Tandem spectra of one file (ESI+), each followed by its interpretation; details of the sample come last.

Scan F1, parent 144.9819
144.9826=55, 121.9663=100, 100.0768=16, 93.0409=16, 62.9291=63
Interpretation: Likely inorganic or metal-containing ion. Confidence 0.65. Eluted at 3.8 min. Collision energy 50.

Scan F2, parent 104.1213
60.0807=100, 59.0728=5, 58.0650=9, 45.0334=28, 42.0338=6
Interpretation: No annotation. The spectrum may be mixed. Eluted at 3.8 min. Collision energy 50.

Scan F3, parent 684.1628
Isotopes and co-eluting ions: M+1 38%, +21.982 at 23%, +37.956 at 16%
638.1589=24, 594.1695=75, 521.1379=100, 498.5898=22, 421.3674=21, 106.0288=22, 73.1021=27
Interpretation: Likely siloxane background ion. A better scan would help confirm this. Confidence 0.93. Eluted at 3.8 min. Collision energy 50.

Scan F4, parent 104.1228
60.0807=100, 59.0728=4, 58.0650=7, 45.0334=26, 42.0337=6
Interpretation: Unassigned. The spectrum may be mixed. Eluted at 3.8 min. Collision energy 50.

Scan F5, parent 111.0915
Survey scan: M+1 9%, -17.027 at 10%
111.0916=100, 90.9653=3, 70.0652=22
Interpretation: Ion formula C6H11N2+; adduct and structure open. A better scan would help confirm this. Confidence 0.98. Eluted at 3.8 min. Collision energy 50.
Annotated peaks: 70.0652 C4H8N+ | 111.0916 precursor

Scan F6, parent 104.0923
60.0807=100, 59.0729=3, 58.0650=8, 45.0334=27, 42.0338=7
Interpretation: Fragments with one fitting formula: 58.0650 C3H8N+. The spectrum may be mixed. Eluted at 3.8 min. Collision energy 50.

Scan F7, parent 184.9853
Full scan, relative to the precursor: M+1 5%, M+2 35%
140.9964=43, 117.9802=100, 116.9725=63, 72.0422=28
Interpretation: Likely inorganic or metal-containing ion. Confidence 0.65. Eluted at 3.8 min. Collision energy 50.

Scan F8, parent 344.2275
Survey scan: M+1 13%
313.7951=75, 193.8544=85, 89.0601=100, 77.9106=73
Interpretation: Tentatively heptaethylene glycol, OCCOCCOCCOCCOCCOCCOCCO (C14H30O8, [M+NH4]+). Some main peaks are unassigned, so the spectrum may be mixed. Eluted at 3.8 min. Collision energy 50.

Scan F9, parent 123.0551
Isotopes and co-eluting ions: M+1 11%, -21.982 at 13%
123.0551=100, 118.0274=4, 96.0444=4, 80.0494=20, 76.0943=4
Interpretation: [M+H]+ of C6H6N2O; a weak lead is Isonicotinamide, NC(=O)c1ccncc1 or something close to it. Confidence 0.53. Eluted at 3.8 min. Collision energy 50.
Structure candidates for C6H6N2O [M+H]+, most likely first: Nicotinamide, NC(=O)c1cccnc1 (0.30) | Isonicotinamide, NC(=O)c1ccncc1 (0.30) | something else (0.40)
Annotated peaks: 80.0494 C5H6N+ | 96.0444 C5H6NO+ | 123.0551 precursor

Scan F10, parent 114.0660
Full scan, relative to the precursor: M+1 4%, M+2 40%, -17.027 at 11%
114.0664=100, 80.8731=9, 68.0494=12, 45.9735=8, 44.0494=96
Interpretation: C4H8N3O+; most likely C4H7N3O as [M+H]+. No structure assigned. Confidence 0.83. Eluted at 3.8 min. Collision energy 50.
Structure candidates for C4H7N3O [M+H]+, most likely first: Creatinine, CN1CC(=O)NC1=N (0.37) | something else (0.63)
Annotated peaks: 44.0494 C2H6N+ | 114.0664 precursor

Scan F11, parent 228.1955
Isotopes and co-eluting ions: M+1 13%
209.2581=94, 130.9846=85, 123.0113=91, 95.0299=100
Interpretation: Best ion formula, uncertain: C13H26NO2+. Some main peaks are unassigned, so the spectrum may be mixed. Eluted at 3.8 min. Collision energy 50.

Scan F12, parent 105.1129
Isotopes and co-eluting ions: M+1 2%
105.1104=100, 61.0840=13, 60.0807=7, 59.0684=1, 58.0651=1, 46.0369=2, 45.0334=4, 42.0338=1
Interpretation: Fragments with one fitting formula: 60.0807 C3H10N+, 58.0651 C3H8N+. Eluted at 3.9 min. Collision energy 50.

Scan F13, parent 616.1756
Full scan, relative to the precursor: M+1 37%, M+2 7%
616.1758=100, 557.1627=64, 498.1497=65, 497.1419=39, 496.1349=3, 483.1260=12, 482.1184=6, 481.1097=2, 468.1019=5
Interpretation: Candidate ion formulas, none certain: C28H30N3O13+, score 0.23. Eluted at 3.9 min. Collision energy 50.

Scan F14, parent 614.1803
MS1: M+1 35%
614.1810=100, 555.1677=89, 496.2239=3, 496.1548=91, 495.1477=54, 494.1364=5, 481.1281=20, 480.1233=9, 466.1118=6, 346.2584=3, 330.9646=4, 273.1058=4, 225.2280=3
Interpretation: Candidate ion formulas, none certain: C30H34ClN3O7P+, score 0.10. Eluted at 3.9 min. Collision energy 50.

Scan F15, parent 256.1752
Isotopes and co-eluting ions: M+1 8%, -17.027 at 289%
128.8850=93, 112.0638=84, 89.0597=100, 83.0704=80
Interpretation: Ion formula C10H26NO6+; adduct and structure open. Another ion of the same compound would help confirm this. Eluted at 3.9 min. Collision energy 50.

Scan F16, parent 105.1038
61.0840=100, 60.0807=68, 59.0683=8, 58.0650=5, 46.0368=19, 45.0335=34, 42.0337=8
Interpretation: Fragments with one fitting formula: 60.0807 C3H10N+, 45.0335 C2H5O+. The spectrum may be mixed. Eluted at 3.9 min. Collision energy 50.

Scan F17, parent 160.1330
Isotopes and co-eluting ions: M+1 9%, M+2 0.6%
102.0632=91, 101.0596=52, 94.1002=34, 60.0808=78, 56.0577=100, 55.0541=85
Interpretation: Ion formula C8H18NO2+; adduct and structure open. Eluted at 3.9 min. Collision energy 50.

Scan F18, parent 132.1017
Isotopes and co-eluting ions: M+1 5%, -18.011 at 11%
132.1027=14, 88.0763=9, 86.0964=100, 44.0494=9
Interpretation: C6H14NO2+; most likely C6H13NO2 as [M+H]+. No structure assigned. Likely class: Carboxylic acids and derivatives. Confidence 0.87. Eluted at 3.9 min. Collision energy 50.
Structure candidates for C6H13NO2 [M+H]+, most likely first: Leucine, CC(C)CC(N)C(=O)O (0.14) | something else (0.86)
Annotated peaks: 44.0494 C2H6N+ | 86.0964 C5H12N+ | 88.0763 C4H10NO+ | 132.1027 precursor

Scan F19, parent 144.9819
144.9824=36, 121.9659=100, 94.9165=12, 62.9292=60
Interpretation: Likely inorganic or metal-containing ion. A better scan would help confirm this. Confidence 0.78. Eluted at 3.9 min. Collision energy 50.

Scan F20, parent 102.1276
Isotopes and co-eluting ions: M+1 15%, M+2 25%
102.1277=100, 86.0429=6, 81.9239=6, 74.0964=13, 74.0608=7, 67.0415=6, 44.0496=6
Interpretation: Tentatively Triethylamine, CCN(CC)CC (C6H15N, [M+H]+). Eluted at 3.9 min. Collision energy 50.

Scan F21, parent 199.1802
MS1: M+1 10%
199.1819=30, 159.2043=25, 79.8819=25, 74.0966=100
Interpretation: C11H23N2O+; most likely C11H22N2O as [M+H]+. No structure assigned. Confidence 0.75. Eluted at 3.9 min. Collision energy 50.
Annotated peaks: 74.0966 C4H12N+ | 199.1819 precursor

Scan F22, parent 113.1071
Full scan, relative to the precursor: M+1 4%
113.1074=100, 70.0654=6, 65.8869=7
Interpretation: Ion formula C6H13N2+; adduct and structure open. A better scan would help confirm this. Eluted at 3.9 min. Collision energy 50.

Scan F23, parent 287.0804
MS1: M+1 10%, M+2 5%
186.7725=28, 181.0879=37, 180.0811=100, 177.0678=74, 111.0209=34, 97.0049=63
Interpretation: Best ion formula, uncertain: C9H21O6P2+. Confidence 0.70. Eluted at 3.9 min. Collision energy 50.
Structure candidates for C9H20O6P2 [M+H]+, most likely first: CCC1(COP(C)(=O)OC)COP(C)(=O)OC1 (0.37) | something else (0.63)
Annotated peaks: 97.0049 CH6O3P+ | 111.0209 C2H8O3P+ | 177.0678 C7H14O3P+

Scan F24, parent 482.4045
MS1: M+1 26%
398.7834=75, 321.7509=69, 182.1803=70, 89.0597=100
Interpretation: Ion formula C25H56NO7+; adduct and structure open. A better scan would help confirm this. Some main peaks are unassigned, so the spectrum may be mixed. Eluted at 3.9 min. Collision energy 50.

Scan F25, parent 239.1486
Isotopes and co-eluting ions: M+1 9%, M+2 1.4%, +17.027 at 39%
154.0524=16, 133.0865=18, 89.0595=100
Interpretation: C10H23O6+; most likely C10H22O6 as [M+H]+. No structure assigned. Confidence 0.76. Eluted at 3.9 min. Collision energy 50.
Structure candidates for C10H22O6 [M+H]+, most likely first: pentaethylene glycol, OCCOCCOCCOCCOCCO (0.42) | something else (0.58)
Annotated peaks: 89.0595 C4H9O2+ | 133.0865 C6H13O3+

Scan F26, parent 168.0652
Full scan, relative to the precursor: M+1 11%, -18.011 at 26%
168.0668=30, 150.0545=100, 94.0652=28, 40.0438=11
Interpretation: C8H10NO3+; most likely C8H9NO3 as [M+H]+. No structure assigned. Confidence 0.83. Eluted at 3.9 min. Collision energy 50.
Structure candidates for C8H9NO3 [M+H]+, most likely first: Pyridoxal, Cc1ncc(CO)c(C=O)c1O (0.34) | something else (0.66)
Annotated peaks: 94.0652 C6H8N+ | 150.0545 C8H8NO2+ | 168.0668 precursor

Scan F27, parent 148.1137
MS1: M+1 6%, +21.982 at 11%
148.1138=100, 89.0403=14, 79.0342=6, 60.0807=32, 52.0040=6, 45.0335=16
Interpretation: Neutral losses: C3H9N to 89.0403. Fragments with one fitting formula: 60.0807 C3H10N+. Eluted at 3.9 min. Collision energy 50.

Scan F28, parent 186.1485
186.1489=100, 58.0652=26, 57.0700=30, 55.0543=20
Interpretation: C10H20NO2+; most likely C10H19NO2 as [M+H]+. No structure assigned. Confidence 0.72. The spectrum may be mixed. Eluted at 3.9 min. Collision energy 50.
Annotated peaks: 55.0543 C4H7+ | 57.0700 C4H9+ | 58.0652 C3H8N+ | 186.1489 precursor

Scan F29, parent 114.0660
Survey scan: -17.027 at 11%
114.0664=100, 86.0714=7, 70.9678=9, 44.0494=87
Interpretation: C4H8N3O+; most likely C4H7N3O as [M+H]+. No structure assigned. Confidence 0.86. Eluted at 3.9 min. Collision energy 50.
Structure candidates for C4H7N3O [M+H]+, most likely first: Creatinine, CN1CC(=O)NC1=N (0.37) | something else (0.63)
Annotated peaks: 44.0494 C2H6N+ | 86.0714 C3H8N3+ | 114.0664 precursor

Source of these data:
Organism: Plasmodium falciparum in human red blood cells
MS platform: Thermo Orbitrap Exploris 240
Sample metadata: time: 12 h; material: red blood cells; treatment: vehicle (DMSO); health: infected; strain: PfD7-GFP; chromatography: HILIC; Atlantis Premier BEH Z-HILIC (100 x 2.1mm, 1.7um)
Title: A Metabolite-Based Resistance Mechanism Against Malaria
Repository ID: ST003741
